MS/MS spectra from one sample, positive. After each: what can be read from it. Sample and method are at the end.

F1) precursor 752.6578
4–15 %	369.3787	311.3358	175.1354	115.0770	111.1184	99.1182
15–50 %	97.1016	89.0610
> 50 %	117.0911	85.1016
By mass alone: 117.0911 C6H13O2+, 97.1016 C7H13+, 85.1016 C6H13+. No formula scored well. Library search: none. tR 7.4 min.

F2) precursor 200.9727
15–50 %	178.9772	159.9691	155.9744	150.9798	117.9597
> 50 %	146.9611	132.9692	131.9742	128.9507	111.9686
Likely inorganic or metal-containing ion. tR 7.8 min.

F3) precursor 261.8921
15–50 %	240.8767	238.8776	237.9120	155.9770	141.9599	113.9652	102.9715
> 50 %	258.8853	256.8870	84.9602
Likely inorganic or metal-containing ion. tR 7.9 min.

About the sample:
Source given for the study: environmental samples
MS platform: Q Exactive
Preparation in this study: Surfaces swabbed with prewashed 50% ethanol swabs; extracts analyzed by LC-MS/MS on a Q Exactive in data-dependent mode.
Material: surface swab
Setting: roommates apartment
Extract: 50% ethanol swab
Title: MS Human Habitat Group 4
Repository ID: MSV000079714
